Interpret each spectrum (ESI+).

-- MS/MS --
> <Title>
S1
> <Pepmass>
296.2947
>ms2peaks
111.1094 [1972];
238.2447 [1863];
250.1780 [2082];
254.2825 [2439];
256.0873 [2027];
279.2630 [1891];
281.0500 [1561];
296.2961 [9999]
Best ion formula, uncertain: C19H38NO+. RT 577 s.

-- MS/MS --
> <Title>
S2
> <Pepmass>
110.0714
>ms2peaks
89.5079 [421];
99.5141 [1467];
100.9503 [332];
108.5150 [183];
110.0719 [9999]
Best ion formula, uncertain: C5H8N3+. This scan alone may not settle the call. RT 598 s.

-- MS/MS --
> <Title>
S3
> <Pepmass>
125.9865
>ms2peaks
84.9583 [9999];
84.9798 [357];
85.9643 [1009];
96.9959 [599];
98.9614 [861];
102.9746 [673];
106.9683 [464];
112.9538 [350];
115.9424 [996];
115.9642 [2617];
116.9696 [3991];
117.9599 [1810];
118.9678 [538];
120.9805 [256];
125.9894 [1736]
Reads as inorganic or metal-containing ion. Estimated probability 0.80. RT 601 s.

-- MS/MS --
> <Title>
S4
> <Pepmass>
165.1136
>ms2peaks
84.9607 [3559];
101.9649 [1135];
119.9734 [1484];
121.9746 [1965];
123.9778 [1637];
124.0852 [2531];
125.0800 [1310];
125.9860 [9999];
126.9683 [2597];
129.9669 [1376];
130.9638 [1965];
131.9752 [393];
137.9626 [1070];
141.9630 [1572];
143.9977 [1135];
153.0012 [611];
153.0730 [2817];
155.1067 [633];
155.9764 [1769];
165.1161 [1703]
Best ion formula, uncertain: C8H13N4+. This scan alone may not settle the call. Much of the strong signal is not assigned to this ion. RT 600 s.

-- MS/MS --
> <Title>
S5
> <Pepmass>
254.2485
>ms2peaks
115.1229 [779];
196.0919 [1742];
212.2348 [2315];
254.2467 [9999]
Best ion formula, uncertain: C16H32NO+. This scan alone may not settle the call. RT 574 s.

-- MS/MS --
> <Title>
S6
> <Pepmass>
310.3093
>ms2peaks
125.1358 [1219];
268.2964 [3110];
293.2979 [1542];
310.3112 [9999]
Ion formula C20H40NO+; adduct and structure open. This scan alone may not settle the call. RT 573 s.

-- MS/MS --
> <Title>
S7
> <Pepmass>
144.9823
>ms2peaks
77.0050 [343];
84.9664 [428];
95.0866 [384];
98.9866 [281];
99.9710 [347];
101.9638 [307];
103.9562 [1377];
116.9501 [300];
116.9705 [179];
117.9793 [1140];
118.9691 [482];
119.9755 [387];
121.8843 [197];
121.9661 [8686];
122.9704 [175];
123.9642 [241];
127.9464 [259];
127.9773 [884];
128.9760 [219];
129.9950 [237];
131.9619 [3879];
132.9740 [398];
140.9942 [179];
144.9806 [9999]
Reads as inorganic or metal-containing ion. Estimated probability 0.80. RT 599 s.

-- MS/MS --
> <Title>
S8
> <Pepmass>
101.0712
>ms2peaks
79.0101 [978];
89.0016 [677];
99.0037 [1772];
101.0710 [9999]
Ion C4H9N2O+, likely [M+H]+ of C4H8N2O; structure open. RT 599 s.

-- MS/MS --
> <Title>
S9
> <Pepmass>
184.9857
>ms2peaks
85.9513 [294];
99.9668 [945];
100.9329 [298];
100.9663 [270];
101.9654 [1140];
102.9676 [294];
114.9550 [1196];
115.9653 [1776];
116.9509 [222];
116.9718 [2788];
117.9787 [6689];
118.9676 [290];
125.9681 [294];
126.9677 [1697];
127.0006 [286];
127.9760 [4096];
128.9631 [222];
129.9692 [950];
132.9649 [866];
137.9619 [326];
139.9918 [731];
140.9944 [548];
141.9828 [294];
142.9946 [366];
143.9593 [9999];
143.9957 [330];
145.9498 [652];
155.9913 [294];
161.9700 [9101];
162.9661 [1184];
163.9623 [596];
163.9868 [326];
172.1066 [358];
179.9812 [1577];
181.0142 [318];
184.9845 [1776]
Reads as inorganic or metal-containing ion. Estimated probability 0.80. RT 599 s.

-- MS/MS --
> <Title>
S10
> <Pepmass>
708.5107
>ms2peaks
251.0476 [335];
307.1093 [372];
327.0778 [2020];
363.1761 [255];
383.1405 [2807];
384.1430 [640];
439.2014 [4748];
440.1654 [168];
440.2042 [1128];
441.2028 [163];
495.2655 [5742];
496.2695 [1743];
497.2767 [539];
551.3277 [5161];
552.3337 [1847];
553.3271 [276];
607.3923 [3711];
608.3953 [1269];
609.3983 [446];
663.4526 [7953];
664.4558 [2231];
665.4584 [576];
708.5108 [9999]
Neutral losses: C2H7N to 663.4526. Formula candidates: C37H76NO7P2+, score 0.23. RT 592 s.

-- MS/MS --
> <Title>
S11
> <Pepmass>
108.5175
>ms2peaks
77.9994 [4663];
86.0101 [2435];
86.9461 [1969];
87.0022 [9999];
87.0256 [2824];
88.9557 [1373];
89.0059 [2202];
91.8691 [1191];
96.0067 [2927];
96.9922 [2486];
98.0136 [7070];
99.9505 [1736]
Reads as inorganic or metal-containing ion. This scan alone may not settle the call. Estimated probability 0.76. RT 601 s.

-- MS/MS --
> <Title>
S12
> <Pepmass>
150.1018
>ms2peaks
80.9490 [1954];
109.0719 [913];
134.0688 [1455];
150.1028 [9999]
Best ion formula, uncertain: C8H12N3+. This scan alone may not settle the call. RT 597 s.

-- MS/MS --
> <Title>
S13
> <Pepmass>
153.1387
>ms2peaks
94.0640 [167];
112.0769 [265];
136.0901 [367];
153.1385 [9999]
Best ion formula, uncertain: C9H17N2+. RT 598 s.

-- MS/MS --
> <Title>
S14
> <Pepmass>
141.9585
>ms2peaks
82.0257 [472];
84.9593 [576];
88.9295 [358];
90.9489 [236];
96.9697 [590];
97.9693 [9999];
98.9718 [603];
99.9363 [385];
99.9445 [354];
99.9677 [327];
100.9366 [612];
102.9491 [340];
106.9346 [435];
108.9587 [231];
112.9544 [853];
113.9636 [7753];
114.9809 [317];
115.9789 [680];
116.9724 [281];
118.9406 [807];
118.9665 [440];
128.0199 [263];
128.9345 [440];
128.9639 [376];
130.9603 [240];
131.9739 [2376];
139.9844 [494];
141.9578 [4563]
Reads as inorganic or metal-containing ion. Estimated probability 0.80. RT 601 s.

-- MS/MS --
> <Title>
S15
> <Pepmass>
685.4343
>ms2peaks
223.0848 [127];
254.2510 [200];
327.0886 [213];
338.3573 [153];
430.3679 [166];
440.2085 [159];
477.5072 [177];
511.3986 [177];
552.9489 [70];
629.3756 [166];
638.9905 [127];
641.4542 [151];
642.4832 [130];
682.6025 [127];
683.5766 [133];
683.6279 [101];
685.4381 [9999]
Ion formula C42H63NaO4P+; adduct and structure open. Another ion of the same compound would help confirm this. RT 588 s.

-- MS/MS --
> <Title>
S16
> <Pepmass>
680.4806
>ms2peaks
251.0460 [1433] (C12H12O4P+);
253.0446 [399];
307.1053 [328];
327.0770 [1523] (C18H16O4P+);
328.0761 [919];
329.7354 [238];
383.1393 [3366] (C22H24O4P+);
384.1443 [867];
439.2040 [6889] (C26H32O4P+);
440.1410 [321];
440.2222 [726];
441.2056 [418];
495.2636 [5829] (C30H40O4P+ (loss of C12H27N));
496.2639 [2756] (C29H39NO4P+ (loss of C13H28));
497.2653 [257];
551.2600 [309];
551.3339 [4697];
551.4438 [514];
552.2869 [257];
552.3308 [1362];
553.3449 [263];
607.3906 [3278] (C38H56O4P+ (loss of C4H11N));
607.5654 [276];
608.3889 [1169] (C37H55NO4P+ (loss of C5H12));
608.4326 [623];
609.3934 [405];
610.3979 [688] (C37H57NO4P+ (loss of C5H10));
663.4537 [9999] (C42H64O4P+ (loss of NH3));
664.4547 [4665];
664.5029 [565];
665.4696 [1356];
666.4808 [546];
669.2848 [212];
676.6212 [360];
678.5500 [347]
Best ion formula, uncertain: C42H67NO4P+. Likely class: Organic phosphoric acids and derivatives. Estimated probability 0.86. RT 591 s.

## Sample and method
Source: Homo sapiens
Instrument: maXis
Preparation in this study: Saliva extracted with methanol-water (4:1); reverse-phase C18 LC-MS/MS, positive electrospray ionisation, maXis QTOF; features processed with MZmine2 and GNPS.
This injection: method: C18 reverse phase, ESI positive, maXis; extract: methanol-water (4:1); dentition stage: Primary; material: saliva; clinical group: healthy, caries free
Study: Children Saliva
